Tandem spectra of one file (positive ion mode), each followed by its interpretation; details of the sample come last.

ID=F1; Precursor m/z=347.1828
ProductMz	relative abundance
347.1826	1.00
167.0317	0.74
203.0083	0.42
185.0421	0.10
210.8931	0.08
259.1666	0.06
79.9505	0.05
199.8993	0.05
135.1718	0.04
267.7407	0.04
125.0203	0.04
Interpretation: Tentative composition C18H28NaO5+. tR 1334 s.
Peak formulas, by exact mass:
m/z 125.0203 C4H6NaO3+
m/z 167.0317 C6H8NaO4+
m/z 185.0421 C6H10NaO5+
m/z 259.1666 C15H24NaO2+ (loss of C3H4O3)
m/z 347.1826 C18H28NaO5+ precursor

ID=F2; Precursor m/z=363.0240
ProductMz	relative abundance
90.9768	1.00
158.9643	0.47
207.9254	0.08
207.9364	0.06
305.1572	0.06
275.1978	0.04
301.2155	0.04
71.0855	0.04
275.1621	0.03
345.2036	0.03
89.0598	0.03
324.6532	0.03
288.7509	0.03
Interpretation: Reads as inorganic or metal-containing ion. tR 1334 s.

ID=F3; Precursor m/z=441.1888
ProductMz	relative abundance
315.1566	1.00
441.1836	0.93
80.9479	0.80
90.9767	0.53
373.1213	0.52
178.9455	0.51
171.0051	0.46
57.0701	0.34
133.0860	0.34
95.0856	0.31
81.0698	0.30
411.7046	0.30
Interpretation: Tentative composition C23H30NaO7+. This scan alone may not settle the call. tR 1334 s.
Peak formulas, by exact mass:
m/z 57.0701 C4H9+
m/z 81.0698 C6H9+
m/z 95.0856 C7H11+
m/z 133.0860 C6H13O3+
m/z 315.1566 C17H24NaO4+

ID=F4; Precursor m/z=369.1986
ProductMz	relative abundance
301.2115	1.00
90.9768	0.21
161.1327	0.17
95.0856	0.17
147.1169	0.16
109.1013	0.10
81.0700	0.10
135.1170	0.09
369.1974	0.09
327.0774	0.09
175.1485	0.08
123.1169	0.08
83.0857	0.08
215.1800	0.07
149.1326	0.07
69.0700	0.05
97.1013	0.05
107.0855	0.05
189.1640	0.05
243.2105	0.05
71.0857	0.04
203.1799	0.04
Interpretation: Fragments with one fitting formula: 161.1327 C12H17+, 149.1326 C11H17+, 147.1169 C11H15+, 135.1170 C10H15+, 123.1169 C9H15+, 109.1013 C8H13+, 97.1013 C7H13+, 95.0856 C7H11+, 83.0857 C6H11+, 81.0700 C6H9+, 69.0700 C5H9+. No formula scored well. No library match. tR 1339 s.

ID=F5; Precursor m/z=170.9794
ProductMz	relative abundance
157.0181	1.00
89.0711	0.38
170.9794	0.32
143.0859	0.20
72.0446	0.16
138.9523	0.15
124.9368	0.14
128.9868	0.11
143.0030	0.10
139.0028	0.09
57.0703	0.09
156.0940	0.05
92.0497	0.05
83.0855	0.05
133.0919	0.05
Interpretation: Losses from the precursor: CH4O to 138.9523, C2H6O to 124.9368. No formula scored well. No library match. tR 1343 s.

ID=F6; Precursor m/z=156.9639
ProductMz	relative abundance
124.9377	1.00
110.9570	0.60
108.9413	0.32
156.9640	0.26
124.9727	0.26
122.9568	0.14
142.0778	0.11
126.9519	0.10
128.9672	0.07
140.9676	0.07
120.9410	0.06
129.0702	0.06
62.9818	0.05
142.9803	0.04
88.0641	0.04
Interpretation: Reads as inorganic or metal-containing ion. tR 1344 s.

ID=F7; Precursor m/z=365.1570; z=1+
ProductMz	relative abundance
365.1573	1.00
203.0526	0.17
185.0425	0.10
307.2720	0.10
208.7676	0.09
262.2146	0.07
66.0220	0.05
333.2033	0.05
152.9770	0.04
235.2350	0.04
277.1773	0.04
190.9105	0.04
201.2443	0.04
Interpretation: Tentative composition C17H26NaO7+. tR 1352 s.

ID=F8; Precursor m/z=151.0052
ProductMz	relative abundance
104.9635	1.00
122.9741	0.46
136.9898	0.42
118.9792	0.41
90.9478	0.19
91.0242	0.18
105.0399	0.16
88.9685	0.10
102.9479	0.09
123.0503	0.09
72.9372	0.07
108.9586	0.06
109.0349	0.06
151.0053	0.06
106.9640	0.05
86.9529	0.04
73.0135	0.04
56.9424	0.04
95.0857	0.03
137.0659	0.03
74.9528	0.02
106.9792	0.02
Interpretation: Probably not a sample metabolite as such: iron adduct ion, FeC3H11O3+. tR 1362 s.

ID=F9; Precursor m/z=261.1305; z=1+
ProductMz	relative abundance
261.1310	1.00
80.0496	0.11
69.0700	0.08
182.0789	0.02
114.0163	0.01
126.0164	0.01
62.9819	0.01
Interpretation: Fragments with one fitting formula: 80.0496 C5H6N+, 69.0700 C5H9+. No formula scored well. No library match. tR 1363 s.

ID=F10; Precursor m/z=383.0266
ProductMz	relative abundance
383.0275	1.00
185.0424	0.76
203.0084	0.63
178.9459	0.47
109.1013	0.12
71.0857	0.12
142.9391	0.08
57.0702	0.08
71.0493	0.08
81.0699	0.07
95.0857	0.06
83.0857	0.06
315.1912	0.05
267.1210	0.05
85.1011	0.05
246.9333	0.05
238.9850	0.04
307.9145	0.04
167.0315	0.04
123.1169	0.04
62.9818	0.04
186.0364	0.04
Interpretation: Tentative composition C12H18Cl2NaO8+. tR 1363 s.
Peak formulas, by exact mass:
m/z 57.0702 C4H9+
m/z 71.0493 C4H7O+
m/z 71.0857 C5H11+
m/z 81.0699 C6H9+
m/z 83.0857 C6H11+
m/z 85.1011 C6H13+
m/z 95.0857 C7H11+
m/z 109.1013 C8H13+
m/z 123.1169 C9H15+
m/z 167.0315 C6H8NaO4+
m/z 185.0424 C6H10NaO5+
m/z 203.0084 C6H9ClNaO4+
m/z 238.9850 C6H10Cl2NaO4+
m/z 383.0275 C12H18Cl2NaO8+ precursor

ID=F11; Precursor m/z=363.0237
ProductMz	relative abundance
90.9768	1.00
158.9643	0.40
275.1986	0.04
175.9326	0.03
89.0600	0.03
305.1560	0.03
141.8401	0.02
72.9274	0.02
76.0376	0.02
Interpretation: Reads as inorganic or metal-containing ion. tR 1367 s.

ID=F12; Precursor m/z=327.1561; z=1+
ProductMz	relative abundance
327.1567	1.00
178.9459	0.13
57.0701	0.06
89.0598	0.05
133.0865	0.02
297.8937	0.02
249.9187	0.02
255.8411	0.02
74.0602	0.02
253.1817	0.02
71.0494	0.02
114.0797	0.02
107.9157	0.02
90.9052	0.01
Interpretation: Tentative composition C18H24NaO4+. This scan alone may not settle the call. tR 1367 s.

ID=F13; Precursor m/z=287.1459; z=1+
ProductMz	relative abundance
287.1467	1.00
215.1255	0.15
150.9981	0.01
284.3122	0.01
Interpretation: Ion C12H24NaO6+, likely [M+Na]+ of C12H24O6; structure open. tR 1368 s.
Peak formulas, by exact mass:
m/z 215.1255 C9H20NaO4+ (loss of C3H4O2)
m/z 287.1467 C12H24NaO6+ precursor

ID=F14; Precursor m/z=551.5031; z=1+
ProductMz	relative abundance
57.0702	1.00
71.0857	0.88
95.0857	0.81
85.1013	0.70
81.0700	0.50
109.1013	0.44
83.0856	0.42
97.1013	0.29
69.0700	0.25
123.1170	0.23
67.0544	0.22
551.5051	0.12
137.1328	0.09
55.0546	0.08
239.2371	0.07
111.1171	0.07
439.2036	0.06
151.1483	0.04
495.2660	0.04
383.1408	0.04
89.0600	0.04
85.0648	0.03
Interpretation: Tentative composition C35H67O4+. tR 1368 s.
Peak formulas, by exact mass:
m/z 55.0546 C4H7+
m/z 57.0702 C4H9+
m/z 67.0544 C5H7+
m/z 69.0700 C5H9+
m/z 71.0857 C5H11+
m/z 81.0700 C6H9+
m/z 83.0856 C6H11+
m/z 85.1013 C6H13+
m/z 95.0857 C7H11+
m/z 97.1013 C7H13+
m/z 109.1013 C8H13+
m/z 111.1171 C8H15+
m/z 123.1170 C9H15+
m/z 137.1328 C10H17+
m/z 151.1483 C11H19+
m/z 239.2371 C16H31O+
m/z 551.5051 C35H67O4+ precursor

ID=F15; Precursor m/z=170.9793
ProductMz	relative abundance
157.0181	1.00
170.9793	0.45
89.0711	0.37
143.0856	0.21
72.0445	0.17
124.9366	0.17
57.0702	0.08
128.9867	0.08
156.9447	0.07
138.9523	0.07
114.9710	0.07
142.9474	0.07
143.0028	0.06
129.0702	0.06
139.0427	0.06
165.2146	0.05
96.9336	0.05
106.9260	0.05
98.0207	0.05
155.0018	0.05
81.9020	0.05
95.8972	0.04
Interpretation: Losses from the precursor: C2H6O to 124.9366. No formula scored well. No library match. tR 1370 s.

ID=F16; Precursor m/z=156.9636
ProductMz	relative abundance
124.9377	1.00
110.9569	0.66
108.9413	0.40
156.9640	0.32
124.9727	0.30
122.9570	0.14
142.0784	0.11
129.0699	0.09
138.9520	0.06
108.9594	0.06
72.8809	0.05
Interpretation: Reads as inorganic or metal-containing ion. tR 1377 s.

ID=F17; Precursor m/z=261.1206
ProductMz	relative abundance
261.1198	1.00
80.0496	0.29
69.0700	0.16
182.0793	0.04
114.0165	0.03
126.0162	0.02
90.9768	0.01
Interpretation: Ion C12H16F3N2O+, likely [M]+ of C12H16F3N2O; structure open. tR 1381 s.
Peak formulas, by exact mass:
m/z 69.0700 C5H9+
m/z 80.0496 C5H6N+
m/z 114.0165 C2H3F3NO+
m/z 126.0162 C3H3F3NO+
m/z 182.0793 C7H11F3NO+ (loss of C5H5N)
m/z 261.1198 C12H16F3N2O+ precursor
Structure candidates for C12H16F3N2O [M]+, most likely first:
0.21 O=C(NCCCCC[n+]1ccccc1)C(F)(F)F (in silico)
0.79 not listed

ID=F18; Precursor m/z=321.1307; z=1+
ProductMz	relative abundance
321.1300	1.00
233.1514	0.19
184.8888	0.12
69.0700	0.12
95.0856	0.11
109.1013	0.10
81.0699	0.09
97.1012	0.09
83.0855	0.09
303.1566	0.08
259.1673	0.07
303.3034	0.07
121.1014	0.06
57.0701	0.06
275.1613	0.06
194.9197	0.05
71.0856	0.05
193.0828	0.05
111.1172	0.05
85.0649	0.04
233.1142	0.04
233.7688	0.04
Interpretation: Fragments with one fitting formula: 121.1014 C9H13+, 111.1172 C8H15+, 109.1013 C8H13+, 97.1012 C7H13+, 95.0856 C7H11+, 85.0649 C5H9O+, 83.0855 C6H11+, 81.0699 C6H9+, 71.0856 C5H11+, 69.0700 C5H9+, 57.0701 C4H9+. No formula scored well. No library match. tR 1385 s.

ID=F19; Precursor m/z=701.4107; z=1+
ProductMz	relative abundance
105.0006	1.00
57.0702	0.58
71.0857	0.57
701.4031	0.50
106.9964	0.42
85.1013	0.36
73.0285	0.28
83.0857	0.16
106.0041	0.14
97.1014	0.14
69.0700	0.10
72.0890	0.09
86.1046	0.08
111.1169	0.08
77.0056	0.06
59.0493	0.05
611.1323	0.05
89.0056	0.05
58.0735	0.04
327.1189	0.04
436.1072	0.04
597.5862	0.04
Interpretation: Fragments with one fitting formula: 111.1169 C8H15+, 97.1014 C7H13+, 85.1013 C6H13+, 83.0857 C6H11+, 73.0285 C3H5O2+, 71.0857 C5H11+, 69.0700 C5H9+, 59.0493 C3H7O+, 57.0702 C4H9+. No formula scored well. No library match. tR 1392 s.

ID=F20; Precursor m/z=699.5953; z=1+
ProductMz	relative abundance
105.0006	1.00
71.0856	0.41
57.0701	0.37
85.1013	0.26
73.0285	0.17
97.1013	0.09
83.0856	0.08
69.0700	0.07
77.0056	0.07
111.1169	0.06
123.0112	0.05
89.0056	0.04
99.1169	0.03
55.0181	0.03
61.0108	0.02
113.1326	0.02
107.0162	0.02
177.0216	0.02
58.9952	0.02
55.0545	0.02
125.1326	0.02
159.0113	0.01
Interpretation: Tentative composition C42H83O5S+. tR 1395 s.
Peak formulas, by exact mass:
m/z 57.0701 C4H9+
m/z 69.0700 C5H9+
m/z 71.0856 C5H11+
m/z 73.0285 C3H5O2+
m/z 77.0056 C2H5OS+
m/z 83.0856 C6H11+
m/z 85.1013 C6H13+
m/z 97.1013 C7H13+
m/z 105.0006 C3H5O2S+
m/z 111.1169 C8H15+
m/z 123.0112 C3H7O3S+

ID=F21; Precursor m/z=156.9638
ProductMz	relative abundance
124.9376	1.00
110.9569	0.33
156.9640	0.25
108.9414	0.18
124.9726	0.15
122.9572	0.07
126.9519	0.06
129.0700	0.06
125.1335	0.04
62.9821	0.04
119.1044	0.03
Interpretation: Reads as inorganic or metal-containing ion. tR 1399 s.

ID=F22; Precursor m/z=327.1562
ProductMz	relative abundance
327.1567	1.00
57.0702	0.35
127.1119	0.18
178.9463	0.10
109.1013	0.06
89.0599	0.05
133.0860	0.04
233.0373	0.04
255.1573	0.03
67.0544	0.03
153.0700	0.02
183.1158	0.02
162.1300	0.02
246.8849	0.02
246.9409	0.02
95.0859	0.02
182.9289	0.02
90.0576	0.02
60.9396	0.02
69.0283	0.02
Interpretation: Fragments with one fitting formula: 133.0860 C6H13O3+, 127.1119 C8H15O+, 109.1013 C8H13+, 95.0859 C7H11+, 89.0599 C4H9O2+, 67.0544 C5H7+, 57.0702 C4H9+. Formula candidates: C13H28O7P+ (54% of fragment height). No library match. tR 1400 s.

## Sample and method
Acquired on: Q Exactive HF
Study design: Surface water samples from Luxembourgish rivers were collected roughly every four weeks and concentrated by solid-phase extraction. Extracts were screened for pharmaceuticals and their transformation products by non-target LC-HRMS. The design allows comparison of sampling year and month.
Method: LC-HRMS Q Exactive HF, positive mode
Material: river surface water
Setting: river, Luxembourg monitoring
Extract: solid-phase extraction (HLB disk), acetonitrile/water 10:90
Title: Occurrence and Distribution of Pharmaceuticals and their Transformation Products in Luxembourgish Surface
